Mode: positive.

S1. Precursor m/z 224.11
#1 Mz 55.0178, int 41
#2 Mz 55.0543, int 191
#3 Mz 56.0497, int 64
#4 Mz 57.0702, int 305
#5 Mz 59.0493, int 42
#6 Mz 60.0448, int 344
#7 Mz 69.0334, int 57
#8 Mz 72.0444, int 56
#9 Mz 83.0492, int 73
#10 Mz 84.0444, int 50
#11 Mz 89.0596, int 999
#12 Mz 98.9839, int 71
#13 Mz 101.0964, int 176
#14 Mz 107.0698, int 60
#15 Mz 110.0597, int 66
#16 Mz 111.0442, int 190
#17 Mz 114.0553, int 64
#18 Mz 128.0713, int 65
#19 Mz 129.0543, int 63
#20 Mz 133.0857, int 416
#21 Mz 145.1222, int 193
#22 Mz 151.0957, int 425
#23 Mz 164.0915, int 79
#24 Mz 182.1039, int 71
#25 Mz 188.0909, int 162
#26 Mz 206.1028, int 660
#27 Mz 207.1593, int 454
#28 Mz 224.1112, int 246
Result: By mass alone: 83.0492 C5H7O+, 72.0444 C3H6NO+, 69.0334 C4H5O+, 60.0448 C2H6NO+, 57.0702 C4H9+, 56.0497 C3H6N+, 55.0543 C4H7+. Retention 619 s.

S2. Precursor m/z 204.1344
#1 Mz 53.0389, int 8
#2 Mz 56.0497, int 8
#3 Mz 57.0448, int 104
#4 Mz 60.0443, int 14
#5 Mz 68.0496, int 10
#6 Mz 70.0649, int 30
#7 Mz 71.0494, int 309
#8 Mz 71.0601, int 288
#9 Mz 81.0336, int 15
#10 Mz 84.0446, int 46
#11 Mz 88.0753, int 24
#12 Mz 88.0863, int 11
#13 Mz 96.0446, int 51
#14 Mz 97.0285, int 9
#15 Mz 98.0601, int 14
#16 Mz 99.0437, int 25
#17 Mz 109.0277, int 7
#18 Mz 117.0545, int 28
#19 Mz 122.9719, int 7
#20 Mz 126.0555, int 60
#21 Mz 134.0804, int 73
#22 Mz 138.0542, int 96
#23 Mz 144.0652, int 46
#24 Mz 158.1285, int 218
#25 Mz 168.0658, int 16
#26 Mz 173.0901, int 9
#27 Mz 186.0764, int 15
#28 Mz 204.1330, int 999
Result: By mass alone: 158.1285 C7H16N3O+, 144.0652 C6H10NO3+, 117.0545 C5H9O3+, 96.0446 C5H6NO+, 88.0753 C4H10NO+, 84.0446 C4H6NO+, 71.0601 C3H7N2+, 71.0494 C4H7O+, 70.0649 C4H8N+, 57.0448 C2H5N2+. Retention 617 s.

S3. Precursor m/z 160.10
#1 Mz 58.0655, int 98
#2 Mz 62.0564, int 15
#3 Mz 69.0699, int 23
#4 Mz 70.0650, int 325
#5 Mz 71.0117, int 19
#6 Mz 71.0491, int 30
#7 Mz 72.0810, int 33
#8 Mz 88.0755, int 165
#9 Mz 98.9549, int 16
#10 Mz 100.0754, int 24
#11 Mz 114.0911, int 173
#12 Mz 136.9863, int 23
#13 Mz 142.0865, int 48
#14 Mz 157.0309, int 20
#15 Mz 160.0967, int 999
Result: Unassigned. Retention 619 s.

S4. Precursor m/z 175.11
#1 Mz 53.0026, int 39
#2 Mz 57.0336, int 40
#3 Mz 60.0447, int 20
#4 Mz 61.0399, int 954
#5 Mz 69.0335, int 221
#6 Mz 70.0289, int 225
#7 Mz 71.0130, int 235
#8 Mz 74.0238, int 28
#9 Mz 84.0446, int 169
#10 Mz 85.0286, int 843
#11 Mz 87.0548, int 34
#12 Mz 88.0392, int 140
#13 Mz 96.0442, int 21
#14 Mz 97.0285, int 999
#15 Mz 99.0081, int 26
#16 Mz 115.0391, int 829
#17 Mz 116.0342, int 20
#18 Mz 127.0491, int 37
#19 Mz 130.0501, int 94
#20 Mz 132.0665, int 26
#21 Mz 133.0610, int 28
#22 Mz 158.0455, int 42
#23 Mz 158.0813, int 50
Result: By mass alone: 69.0335 C4H5O+. Retention 621 s.

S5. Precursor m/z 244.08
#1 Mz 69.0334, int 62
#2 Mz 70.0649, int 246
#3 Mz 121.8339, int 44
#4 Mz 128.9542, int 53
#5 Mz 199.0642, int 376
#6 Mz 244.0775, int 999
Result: By mass alone: 70.0649 C4H8N+, 69.0334 C4H5O+. Commonly read as 70.0649 (proline immonium), though other structures fit. Retention 619 s.

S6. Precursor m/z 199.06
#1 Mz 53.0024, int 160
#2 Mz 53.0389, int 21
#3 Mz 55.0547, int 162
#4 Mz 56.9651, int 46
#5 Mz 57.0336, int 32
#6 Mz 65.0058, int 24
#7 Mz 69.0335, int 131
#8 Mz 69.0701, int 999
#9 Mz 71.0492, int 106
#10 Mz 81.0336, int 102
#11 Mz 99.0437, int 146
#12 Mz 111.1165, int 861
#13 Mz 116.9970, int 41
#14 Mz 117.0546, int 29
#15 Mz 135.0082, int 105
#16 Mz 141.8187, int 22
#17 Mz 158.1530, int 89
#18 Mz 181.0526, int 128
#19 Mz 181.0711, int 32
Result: By mass alone: 81.0336 C5H5O+, 71.0492 C4H7O+, 69.0701 C5H9+, 69.0335 C4H5O+, 55.0547 C4H7+. Retention 614 s.

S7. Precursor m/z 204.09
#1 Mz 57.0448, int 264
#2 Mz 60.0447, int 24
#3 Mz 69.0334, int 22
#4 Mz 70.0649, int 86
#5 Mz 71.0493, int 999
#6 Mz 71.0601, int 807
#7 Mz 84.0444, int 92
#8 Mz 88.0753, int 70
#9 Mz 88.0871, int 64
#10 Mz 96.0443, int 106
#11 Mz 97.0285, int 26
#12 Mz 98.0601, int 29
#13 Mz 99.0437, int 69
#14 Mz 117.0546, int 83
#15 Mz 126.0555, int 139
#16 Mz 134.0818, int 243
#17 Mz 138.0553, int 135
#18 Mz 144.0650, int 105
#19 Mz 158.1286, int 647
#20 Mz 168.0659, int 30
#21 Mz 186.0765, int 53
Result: By mass alone: 138.0553 C7H8NO2+, 96.0443 C5H6NO+, 88.0871 C3H10N3+, 88.0753 C4H10NO+, 84.0444 C4H6NO+, 71.0601 C3H7N2+, 71.0493 C4H7O+, 70.0649 C4H8N+, 57.0448 C2H5N2+. Retention 616 s.

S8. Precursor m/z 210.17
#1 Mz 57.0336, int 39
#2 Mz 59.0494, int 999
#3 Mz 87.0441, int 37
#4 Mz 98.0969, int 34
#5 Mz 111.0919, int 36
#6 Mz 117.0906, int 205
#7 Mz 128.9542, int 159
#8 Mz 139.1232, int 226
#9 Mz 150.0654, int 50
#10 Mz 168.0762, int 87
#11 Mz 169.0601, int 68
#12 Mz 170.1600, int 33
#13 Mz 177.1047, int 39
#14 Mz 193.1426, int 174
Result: By mass alone: 139.1232 C8H15N2+. Retention 623 s.

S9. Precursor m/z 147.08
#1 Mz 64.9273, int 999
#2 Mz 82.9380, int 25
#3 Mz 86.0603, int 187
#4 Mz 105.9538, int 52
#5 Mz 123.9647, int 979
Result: Likely inorganic or metal-containing ion. Confidence 0.80. Retention 619 s.

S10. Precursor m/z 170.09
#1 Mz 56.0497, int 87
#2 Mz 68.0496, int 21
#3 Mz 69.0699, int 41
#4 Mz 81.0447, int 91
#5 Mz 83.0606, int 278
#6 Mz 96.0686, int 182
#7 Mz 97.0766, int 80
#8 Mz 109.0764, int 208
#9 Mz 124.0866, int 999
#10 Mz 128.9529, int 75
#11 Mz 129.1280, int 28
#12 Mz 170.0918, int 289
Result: By mass alone: 56.0497 C3H6N+. Retention 624 s.

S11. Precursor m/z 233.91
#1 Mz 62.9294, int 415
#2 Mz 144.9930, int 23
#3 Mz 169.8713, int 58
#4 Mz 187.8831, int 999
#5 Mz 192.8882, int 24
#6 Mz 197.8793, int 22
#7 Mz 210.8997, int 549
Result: Likely inorganic or metal-containing ion. Confidence 0.80. Retention 615 s.

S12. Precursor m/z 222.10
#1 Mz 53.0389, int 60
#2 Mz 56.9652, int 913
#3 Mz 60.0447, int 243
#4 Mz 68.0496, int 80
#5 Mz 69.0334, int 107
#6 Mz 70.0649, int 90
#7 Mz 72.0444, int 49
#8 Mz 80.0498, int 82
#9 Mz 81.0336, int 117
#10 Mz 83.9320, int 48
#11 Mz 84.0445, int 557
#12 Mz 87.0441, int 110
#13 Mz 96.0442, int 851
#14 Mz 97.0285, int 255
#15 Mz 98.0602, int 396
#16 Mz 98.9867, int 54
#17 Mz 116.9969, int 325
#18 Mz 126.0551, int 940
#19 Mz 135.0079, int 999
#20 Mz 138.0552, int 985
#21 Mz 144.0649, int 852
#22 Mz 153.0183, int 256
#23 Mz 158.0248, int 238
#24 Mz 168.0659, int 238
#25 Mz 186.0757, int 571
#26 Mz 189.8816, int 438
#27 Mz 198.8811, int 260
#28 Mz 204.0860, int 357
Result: By mass alone: 168.0659 C8H10NO3+, 98.0602 C5H8NO+, 87.0441 C4H7O2+, 84.0445 C4H6NO+, 80.0498 C5H6N+, 70.0649 C4H8N+, 69.0334 C4H5O+, 68.0496 C4H6N+, 60.0447 C2H6NO+, 53.0389 C4H5+. Commonly read as 84.0445 (glutamate or glutamine fragment), though other structures fit. Retention 615 s.

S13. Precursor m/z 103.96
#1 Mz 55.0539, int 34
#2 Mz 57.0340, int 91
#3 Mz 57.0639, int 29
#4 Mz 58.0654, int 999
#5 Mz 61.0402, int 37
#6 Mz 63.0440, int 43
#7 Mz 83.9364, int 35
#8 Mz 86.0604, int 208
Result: No annotation. Retention 615 s.

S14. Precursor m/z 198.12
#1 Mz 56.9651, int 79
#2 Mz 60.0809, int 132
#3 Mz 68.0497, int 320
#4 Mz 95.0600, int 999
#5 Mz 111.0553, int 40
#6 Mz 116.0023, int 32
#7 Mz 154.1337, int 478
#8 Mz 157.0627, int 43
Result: By mass alone: 60.0809 C3H10N+. Retention 624 s.

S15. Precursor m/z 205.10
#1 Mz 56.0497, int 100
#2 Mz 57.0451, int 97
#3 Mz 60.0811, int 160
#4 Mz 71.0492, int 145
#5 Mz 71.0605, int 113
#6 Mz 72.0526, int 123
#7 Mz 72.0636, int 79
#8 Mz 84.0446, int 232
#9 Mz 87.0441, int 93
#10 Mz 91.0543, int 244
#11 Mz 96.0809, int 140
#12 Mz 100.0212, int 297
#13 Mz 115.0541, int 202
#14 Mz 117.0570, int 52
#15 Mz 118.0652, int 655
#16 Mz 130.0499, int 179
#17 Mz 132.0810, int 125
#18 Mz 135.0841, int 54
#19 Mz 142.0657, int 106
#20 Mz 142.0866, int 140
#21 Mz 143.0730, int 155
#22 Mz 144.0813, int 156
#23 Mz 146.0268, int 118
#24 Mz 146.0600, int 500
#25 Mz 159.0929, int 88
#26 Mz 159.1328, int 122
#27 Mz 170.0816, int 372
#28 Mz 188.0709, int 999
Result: By mass alone: 142.0866 C7H12NO2+, 115.0541 C9H7+, 96.0809 C6H10N+, 91.0543 C7H7+, 87.0441 C4H7O2+, 84.0446 C4H6NO+, 71.0605 C3H7N2+, 71.0492 C4H7O+, 60.0811 C3H10N+, 57.0451 C2H5N2+, 56.0497 C3H6N+. Commonly read as 91.0543 (benzyl or tropylium), 84.0446 (glutamate or glutamine fragment), though other structures fit. Retention 614 s.

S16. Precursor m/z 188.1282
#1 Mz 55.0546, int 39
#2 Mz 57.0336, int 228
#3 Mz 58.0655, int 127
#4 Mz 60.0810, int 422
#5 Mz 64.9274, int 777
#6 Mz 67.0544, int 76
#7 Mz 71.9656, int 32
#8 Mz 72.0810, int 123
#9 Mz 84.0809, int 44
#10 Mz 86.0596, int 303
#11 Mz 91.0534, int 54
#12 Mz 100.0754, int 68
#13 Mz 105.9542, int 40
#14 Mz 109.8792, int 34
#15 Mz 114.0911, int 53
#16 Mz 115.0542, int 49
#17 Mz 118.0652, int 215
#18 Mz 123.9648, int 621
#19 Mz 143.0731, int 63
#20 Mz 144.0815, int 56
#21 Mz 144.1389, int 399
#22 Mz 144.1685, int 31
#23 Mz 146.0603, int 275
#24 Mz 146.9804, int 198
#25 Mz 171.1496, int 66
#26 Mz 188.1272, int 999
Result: By mass alone: 144.1389 C8H18NO+, 114.0911 C6H12NO+, 86.0596 C4H8NO+, 84.0809 C5H10N+, 72.0810 C4H10N+, 67.0544 C5H7+, 60.0810 C3H10N+, 58.0655 C3H8N+, 57.0336 C3H5O+, 55.0546 C4H7+. Retention 620 s.

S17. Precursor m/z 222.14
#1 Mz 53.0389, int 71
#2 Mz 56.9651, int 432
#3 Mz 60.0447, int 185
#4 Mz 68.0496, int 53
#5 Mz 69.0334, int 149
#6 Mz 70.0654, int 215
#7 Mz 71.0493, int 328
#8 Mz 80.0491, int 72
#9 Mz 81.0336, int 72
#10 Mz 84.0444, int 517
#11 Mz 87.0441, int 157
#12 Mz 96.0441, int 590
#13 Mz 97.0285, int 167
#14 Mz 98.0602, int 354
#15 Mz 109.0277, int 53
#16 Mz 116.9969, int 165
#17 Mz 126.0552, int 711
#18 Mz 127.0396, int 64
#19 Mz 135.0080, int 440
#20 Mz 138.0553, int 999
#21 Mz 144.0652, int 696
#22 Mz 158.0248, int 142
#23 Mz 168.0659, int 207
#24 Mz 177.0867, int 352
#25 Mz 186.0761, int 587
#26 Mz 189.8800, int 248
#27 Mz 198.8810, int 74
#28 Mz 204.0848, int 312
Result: Unknown. Retention 622 s.

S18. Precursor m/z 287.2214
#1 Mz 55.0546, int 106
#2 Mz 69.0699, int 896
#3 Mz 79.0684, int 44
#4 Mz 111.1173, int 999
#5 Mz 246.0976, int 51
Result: By mass alone: 111.1173 C8H15+, 69.0699 C5H9+, 55.0546 C4H7+. Retention 620 s.

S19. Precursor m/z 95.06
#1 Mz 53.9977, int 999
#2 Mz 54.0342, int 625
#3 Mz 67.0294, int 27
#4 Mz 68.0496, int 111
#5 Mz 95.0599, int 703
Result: By mass alone: 68.0496 C4H6N+, 54.0342 C3H4N+. Retention 623 s.

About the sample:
Species: Homo sapiens
Instrument: Q Exactive
Clinical group: resistant hypertension patients
Smoking: NonSmoker
Extract: chloroform/methanol/water (1:3:1)
Material: urine
Method: pHILIC, Q Exactive, positive mode MS/MS
Study: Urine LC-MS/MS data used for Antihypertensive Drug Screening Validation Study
